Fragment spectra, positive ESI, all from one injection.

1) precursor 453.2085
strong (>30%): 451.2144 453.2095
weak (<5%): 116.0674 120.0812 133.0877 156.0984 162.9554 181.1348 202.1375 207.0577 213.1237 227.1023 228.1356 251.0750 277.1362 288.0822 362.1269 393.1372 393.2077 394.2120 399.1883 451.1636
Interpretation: Ion formula probably C18H38KO10+. This ion alone may not settle the call. It comes off at 2.6 min.

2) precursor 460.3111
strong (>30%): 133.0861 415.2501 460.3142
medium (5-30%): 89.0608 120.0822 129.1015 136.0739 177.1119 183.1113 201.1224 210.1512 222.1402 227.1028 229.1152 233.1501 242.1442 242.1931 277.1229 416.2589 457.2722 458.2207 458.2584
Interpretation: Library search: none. No confident formula. Low-mass fragments fit 133.0861 C6H13O3+. Often a marker: 133.0861 (polyethylene glycol unit); isomers are possible. It comes off at 2.6 min.

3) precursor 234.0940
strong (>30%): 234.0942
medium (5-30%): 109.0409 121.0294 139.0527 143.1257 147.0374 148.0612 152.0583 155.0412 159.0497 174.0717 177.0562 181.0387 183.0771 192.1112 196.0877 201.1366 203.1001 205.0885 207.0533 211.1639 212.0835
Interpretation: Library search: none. No confident formula. Neutral losses: C2H4O2 to 174.0717. It comes off at 2.7 min.

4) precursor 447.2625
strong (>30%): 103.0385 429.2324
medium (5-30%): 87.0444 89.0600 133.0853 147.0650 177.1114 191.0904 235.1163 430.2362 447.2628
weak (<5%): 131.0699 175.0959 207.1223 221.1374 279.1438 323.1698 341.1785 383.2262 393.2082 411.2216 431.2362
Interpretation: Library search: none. No confident formula. Low-mass fragments fit 103.0385 C4H7O3+, 89.0600 C4H9O2+, 87.0444 C4H7O2+. Often a marker: 89.0600 (polyethylene glycol unit); isomers are possible. It comes off at 2.7 min.

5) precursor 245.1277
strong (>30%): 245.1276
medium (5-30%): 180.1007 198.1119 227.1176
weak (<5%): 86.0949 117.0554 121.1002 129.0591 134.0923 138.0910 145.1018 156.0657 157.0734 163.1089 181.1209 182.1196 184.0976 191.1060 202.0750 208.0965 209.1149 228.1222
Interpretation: C14H17N2O2+; most likely C14H16N2O2 as [M+H]+. No structure assigned. Confidence 0.84. It comes off at 2.7 min.
Assigned peaks: 121.1002 C9H13+; 138.0910 C8H12NO+; 180.1007 C10H14NO2+ (C4H3N lost); 191.1060 C12H15O2+ (C2H2N2 lost); 227.1176 C14H15N2O+ (H2O lost); 245.1276 C14H17N2O2+ (precursor)

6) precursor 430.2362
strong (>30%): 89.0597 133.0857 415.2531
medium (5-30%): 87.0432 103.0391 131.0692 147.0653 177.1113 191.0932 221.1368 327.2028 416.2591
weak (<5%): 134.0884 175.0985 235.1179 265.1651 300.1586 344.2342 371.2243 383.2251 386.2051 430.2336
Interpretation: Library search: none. No confident formula. Low-mass fragments fit 133.0857 C6H13O3+, 103.0391 C4H7O3+, 89.0597 C4H9O2+, 87.0432 C4H7O2+. Often a marker: 133.0857 (polyethylene glycol unit), 89.0597 (polyethylene glycol unit); isomers are possible. It comes off at 2.7 min.

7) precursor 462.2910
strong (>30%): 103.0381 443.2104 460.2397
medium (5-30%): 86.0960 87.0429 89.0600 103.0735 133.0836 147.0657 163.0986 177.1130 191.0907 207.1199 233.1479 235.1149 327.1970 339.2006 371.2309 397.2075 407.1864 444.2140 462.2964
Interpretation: The ion is C19H44NO11+. This scan alone may not settle the call. Some main peaks are unassigned, so the spectrum may be mixed. It comes off at 2.7 min.

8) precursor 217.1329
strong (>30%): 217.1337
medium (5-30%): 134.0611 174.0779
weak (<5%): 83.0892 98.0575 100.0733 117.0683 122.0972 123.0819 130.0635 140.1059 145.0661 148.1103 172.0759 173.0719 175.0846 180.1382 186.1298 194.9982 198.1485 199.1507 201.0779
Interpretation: C13H17N2O+; most likely C13H16N2O as [M+H]+. No structure assigned. Confidence 0.71. It comes off at 2.7 min.
Ranked candidates for C13H16N2O [M+H]+: CCCCc1[nH]c(=O)c(C#N)c2c1CCC2, p=8%; 8-methyl-2-(2-methylpropyl)-3H-quinazolin-4-one, Cc1cccc2c(=O)[nH]c(CC(C)C)nc12, p=4%; other, p=88%
Assigned peaks: 172.0759 C11H10NO+ (C2H7N lost); 174.0779 C10H10N2O+•; 217.1337 C13H17N2O+ (precursor)

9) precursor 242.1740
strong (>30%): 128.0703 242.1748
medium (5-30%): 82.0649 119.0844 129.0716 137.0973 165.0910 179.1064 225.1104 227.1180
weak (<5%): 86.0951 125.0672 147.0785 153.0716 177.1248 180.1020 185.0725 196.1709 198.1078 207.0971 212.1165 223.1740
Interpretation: Ion formula probably C13H24NO3+. Confidence 0.51. It comes off at 2.7 min.
Assigned peaks: 82.0649 C5H8N+; 119.0844 C9H11+; 128.0703 C6H10NO2+; 165.0910 C10H13O2+ (C3H11NO lost); 179.1064 C11H15O2+ (C2H9NO lost); 242.1748 C13H24NO3+ (precursor)

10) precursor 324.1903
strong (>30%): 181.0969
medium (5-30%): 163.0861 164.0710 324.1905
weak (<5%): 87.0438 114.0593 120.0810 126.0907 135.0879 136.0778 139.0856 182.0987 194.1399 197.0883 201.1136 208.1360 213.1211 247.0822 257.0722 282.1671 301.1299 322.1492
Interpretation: Ion formula probably C16H26N3O4+. This scan alone may not settle the call. Confidence 0.55. It comes off at 2.7 min.
Assigned peaks: 163.0861 C9H11N2O+; 164.0710 C9H10NO2+; 181.0969 C9H13N2O2+; 324.1905 C16H26N3O4+ (precursor)

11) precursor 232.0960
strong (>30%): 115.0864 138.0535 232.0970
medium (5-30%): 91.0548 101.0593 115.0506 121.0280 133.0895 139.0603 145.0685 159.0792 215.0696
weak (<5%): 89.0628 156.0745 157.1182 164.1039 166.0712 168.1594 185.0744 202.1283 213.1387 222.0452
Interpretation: The ion is C13H14NO3+. This scan alone may not settle the call. It comes off at 2.7 min.

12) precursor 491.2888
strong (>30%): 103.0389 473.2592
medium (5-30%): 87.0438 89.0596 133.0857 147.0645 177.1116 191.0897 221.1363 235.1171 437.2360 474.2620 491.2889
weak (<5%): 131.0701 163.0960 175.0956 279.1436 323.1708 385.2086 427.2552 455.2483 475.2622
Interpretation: Ion formula probably C28H44O5P+. The call may need more than this one scan. It comes off at 2.8 min.

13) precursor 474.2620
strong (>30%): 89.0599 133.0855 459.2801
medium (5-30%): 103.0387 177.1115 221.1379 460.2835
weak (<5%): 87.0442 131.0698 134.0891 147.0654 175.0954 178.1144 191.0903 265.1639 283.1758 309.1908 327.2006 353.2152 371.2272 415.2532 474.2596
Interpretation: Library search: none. No confident formula. Low-mass fragments fit 103.0387 C4H7O3+, 89.0599 C4H9O2+. Often a marker: 89.0599 (polyethylene glycol unit); isomers are possible. It comes off at 2.8 min.

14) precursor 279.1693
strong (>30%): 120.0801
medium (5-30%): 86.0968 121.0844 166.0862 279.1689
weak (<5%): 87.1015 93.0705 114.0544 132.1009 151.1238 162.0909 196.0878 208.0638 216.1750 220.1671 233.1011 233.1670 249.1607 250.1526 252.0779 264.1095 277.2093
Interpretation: [M+H]+ of C15H22N2O3; a weak lead is H-Phe-Leu-OH, CC(C)CC(NC(=O)C(N)Cc1ccccc1)C(=O)O or something close to it. Class: Carboxylic acids and derivatives. Confidence 0.53. It comes off at 2.8 min.
Assigned peaks: 86.0968 C5H12N+; 114.0544 C5H8NO2+; 120.0801 C8H10N+; 132.1009 C6H14NO2+; 166.0862 C9H12NO2+; 279.1689 C15H23N2O3+ (precursor)

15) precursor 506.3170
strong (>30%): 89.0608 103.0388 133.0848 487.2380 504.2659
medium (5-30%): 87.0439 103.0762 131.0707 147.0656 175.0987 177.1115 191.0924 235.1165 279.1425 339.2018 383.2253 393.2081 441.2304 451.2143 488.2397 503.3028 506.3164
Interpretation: C21H48NO12+; most likely C21H44O12 as [M+NH4]+. No structure assigned. It comes off at 2.8 min.

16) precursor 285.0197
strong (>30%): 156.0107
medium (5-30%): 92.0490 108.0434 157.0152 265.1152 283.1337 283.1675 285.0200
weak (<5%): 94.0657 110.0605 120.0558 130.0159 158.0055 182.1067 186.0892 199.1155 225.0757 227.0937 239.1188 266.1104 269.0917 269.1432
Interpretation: [M+H]+ of C10H9ClN4O2S, probably Sulfachloropyridazine, Nc1ccc(S(=O)(=O)Nc2ccc(Cl)nn2)cc1. Class: Benzene and substituted derivatives. Confidence 0.87. It comes off at 2.8 min.
Ranked candidates for C10H9ClN4O2S [M+H]+: Sulfachloropyridazine, Nc1ccc(S(=O)(=O)Nc2ccc(Cl)nn2)cc1, p=87%; Sulfaclozine, Nc1ccc(S(=O)(=O)Nc2cncc(Cl)n2)cc1, p=4%; other, p=9%
Assigned peaks: 92.0490 C6H6N+ (*c1ccc(N)cc1); 108.0434 C6H6NO+; 156.0107 C6H6NO2S+ (*S(=O)(=O)c1ccc(N)cc1); 285.0200 C10H10ClN4O2S+ (precursor)

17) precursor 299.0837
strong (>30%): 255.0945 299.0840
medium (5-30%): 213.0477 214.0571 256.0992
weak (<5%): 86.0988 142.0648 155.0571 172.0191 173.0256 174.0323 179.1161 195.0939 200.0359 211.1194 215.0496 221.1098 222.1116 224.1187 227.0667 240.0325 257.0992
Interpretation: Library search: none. No confident formula. Neutral losses: CO2 to 255.0945. Low-mass fragments fit 142.0648 C10H8N+. It comes off at 2.8 min.

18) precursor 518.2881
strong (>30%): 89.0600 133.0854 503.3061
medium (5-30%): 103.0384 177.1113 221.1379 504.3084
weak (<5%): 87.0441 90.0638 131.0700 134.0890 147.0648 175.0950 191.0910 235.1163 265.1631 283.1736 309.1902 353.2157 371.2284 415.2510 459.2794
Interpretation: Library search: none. No confident formula. Low-mass fragments fit 103.0384 C4H7O3+, 89.0600 C4H9O2+. Often a marker: 89.0600 (polyethylene glycol unit); isomers are possible. It comes off at 2.8 min.

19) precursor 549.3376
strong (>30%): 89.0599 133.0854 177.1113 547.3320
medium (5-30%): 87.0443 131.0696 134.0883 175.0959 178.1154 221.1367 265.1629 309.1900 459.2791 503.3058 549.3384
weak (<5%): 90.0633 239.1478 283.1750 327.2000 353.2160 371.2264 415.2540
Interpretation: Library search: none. No confident formula. Low-mass fragments fit 89.0599 C4H9O2+, 87.0443 C4H7O2+. Often a marker: 89.0599 (polyethylene glycol unit); isomers are possible. It comes off at 2.9 min.

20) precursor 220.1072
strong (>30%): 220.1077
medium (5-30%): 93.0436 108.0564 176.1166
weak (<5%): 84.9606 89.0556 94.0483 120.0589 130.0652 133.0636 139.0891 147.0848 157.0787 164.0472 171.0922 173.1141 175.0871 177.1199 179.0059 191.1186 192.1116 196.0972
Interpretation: Ion formula probably C11H14N3O2+. Confidence 0.52. It comes off at 2.9 min.
Assigned peaks: 93.0436 C5H5N2+; 108.0564 C7H8O+•; 130.0652 C9H8N+ (C2H6N2O2 lost); 133.0636 C9H9O+ (C2H5N3O lost); 175.0871 C10H11N2O+ (CH3NO lost); 192.1116 C10H14N3O+ (CO lost); 220.1077 C11H14N3O2+ (precursor)

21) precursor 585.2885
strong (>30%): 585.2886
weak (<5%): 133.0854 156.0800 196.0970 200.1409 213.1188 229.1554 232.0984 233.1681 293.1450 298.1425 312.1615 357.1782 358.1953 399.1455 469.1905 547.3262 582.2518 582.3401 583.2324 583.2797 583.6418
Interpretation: Ion formula probably C24H50KO13+. This scan alone may not settle the call. It comes off at 2.9 min.

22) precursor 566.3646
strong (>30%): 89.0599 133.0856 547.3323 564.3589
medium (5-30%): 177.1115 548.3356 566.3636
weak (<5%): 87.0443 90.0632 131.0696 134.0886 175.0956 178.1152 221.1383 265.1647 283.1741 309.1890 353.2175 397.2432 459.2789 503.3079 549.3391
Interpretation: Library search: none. No confident formula. Low-mass fragments fit 133.0856 C6H13O3+, 89.0599 C4H9O2+. Often a marker: 133.0856 (polyethylene glycol unit), 89.0599 (polyethylene glycol unit); isomers are possible. It comes off at 2.9 min.

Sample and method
Sample origin: Homo sapiens
Acquired on: maXis
Preparation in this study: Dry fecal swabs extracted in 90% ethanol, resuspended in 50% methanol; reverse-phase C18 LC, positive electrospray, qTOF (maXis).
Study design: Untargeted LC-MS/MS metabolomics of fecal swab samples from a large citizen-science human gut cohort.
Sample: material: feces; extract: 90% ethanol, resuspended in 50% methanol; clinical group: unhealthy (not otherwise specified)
Project: AmericanGut3K dataset
Accession: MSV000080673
